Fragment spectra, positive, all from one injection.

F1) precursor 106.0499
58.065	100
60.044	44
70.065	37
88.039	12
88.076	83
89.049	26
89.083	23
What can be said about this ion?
Composition C3H8NO3+; not identified further. Retention time: 0.6 min.

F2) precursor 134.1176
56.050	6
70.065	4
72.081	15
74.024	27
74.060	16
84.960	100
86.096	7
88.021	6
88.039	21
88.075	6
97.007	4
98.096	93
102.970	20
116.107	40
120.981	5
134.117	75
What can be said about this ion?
Ion C6H16NO2+, likely [M+H]+ of C6H15NO2; structure open. Retention time: 0.7 min.

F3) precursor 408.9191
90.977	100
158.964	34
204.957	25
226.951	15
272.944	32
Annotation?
Likely inorganic or metal-containing ion. Estimated probability 0.80. Retention time: 0.5 min.

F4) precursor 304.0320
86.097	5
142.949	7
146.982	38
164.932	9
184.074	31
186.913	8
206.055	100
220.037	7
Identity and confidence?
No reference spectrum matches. Formula: undetermined. Losses from the precursor: H3PO4 to 206.055. Retention time: 0.6 min.

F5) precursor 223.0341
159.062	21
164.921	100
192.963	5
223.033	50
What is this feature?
Likely inorganic or metal-containing ion. Estimated probability 0.65. Retention time: 0.7 min.

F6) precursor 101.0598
55.054	100	C4H7+
56.050	19
57.070	20	C4H9+
58.065	13
59.049	42	C3H7O+
60.044	19
73.029	27	C3H5O2+
74.024	14
74.060	22
83.049	38	C5H7O+
84.045	27
85.028	22	C4H5O2+
93.015	13
97.008	14
98.985	28
101.059	53	C5H9O2+ precursor
Best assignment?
[M+H]+ of C5H8O2; a weak lead is 5-valerolactone, O=C1CCCCO1 or something close to it. Estimated probability 0.51. Retention time: 0.7 min.
Ranked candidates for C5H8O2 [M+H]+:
- 5-valerolactone, O=C1CCCCO1: 0.27
- Gamma-Valerolactone, CC1CCC(=O)O1: 0.06
- 4-pentenoic acid, C=CCCC(=O)O: 0.04
- not listed: 0.63

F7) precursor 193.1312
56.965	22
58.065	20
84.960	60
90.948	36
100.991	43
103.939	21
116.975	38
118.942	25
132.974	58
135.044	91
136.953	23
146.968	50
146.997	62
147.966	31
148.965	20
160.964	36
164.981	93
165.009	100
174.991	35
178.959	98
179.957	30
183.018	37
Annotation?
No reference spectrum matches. Formula: undetermined. Retention time: 0.3 min.

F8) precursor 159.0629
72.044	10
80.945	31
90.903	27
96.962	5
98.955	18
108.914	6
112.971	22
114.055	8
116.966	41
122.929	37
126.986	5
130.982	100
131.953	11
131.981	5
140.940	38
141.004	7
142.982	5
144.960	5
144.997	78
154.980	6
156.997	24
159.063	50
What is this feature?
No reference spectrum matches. Formula: undetermined. Retention time: 0.7 min.

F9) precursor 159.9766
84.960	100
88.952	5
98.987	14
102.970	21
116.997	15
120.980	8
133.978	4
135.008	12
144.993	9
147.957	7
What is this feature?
Likely inorganic or metal-containing ion. Estimated probability 0.80. Retention time: 0.4 min.

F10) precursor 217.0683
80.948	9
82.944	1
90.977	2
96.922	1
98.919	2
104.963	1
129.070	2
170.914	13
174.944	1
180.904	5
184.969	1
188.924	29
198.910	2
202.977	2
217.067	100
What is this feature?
Likely inorganic or metal-containing ion. Estimated probability 0.80. Retention time: 0.7 min.

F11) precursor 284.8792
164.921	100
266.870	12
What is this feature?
Likely inorganic or metal-containing ion. Estimated probability 0.80. Retention time: 0.7 min.

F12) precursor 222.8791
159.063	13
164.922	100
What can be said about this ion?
Likely inorganic or metal-containing ion. Estimated probability 0.80. Retention time: 0.7 min.

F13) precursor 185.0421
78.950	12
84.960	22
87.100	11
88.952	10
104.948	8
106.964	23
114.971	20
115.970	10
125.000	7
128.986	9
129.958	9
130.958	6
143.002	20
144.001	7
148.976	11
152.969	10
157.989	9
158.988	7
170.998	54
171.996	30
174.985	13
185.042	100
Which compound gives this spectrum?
Tentative composition C6H10NaO5+. This ion alone may not settle the call. Much of the strong signal is not assigned to this ion. Retention time: 0.8 min.

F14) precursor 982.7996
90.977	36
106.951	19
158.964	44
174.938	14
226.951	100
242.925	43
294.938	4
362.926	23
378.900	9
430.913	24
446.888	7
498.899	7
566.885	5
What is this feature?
Probably not a sample metabolite as such: salt cluster ion, C13H18O27Na13K2+. Estimated probability 0.63. Retention time: 0.6 min.

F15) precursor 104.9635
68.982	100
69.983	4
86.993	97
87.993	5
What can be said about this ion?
Likely inorganic or metal-containing ion. Estimated probability 0.80. Retention time: 0.5 min.

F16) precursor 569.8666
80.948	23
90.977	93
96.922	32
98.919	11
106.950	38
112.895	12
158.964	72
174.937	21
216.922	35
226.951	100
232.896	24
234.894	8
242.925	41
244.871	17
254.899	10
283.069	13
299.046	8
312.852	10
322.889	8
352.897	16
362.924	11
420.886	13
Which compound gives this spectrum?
Likely inorganic or metal-containing ion. Estimated probability 0.80. Retention time: 0.6 min.

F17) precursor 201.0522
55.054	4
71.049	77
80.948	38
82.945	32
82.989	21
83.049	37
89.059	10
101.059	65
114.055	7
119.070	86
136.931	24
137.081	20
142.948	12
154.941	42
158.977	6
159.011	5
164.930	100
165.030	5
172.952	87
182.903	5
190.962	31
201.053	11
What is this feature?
Tentative composition C5H14O6P+. This spectrum alone may not be enough to confirm it. Much of the strong signal is not assigned to this ion. Retention time: 0.7 min.

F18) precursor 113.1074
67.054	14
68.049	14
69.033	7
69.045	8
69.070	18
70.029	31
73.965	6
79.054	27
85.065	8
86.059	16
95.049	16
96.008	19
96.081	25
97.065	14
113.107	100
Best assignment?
Ion C6H13N2+, likely [M+H]+ of C6H12N2; structure open. Retention time: 0.6 min.

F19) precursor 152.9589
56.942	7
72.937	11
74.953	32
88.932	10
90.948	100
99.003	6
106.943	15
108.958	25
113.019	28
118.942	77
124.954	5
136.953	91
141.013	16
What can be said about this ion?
Likely inorganic or metal-containing ion. Estimated probability 0.80. Retention time: 0.2 min.

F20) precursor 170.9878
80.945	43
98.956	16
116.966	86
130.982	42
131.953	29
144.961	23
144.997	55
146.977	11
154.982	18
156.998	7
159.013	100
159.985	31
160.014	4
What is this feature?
Likely inorganic or metal-containing ion. Estimated probability 0.80. Retention time: 0.0 min.

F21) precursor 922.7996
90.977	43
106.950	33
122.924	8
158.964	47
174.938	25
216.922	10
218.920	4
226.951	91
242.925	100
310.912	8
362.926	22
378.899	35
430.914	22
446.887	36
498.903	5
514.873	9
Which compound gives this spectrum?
Probably not a sample metabolite as such: salt cluster ion, C13H9O22F6Na11K+. Estimated probability 0.90. Retention time: 0.6 min.

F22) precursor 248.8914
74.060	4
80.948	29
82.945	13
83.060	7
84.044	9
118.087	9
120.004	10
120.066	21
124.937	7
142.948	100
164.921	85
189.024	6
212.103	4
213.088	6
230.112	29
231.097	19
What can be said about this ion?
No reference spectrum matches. Formula: undetermined. Retention time: 0.7 min.

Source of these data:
Species: Mus musculus
Acquired on: Q Exactive HF
Sample: material: pancreatic islets
Project: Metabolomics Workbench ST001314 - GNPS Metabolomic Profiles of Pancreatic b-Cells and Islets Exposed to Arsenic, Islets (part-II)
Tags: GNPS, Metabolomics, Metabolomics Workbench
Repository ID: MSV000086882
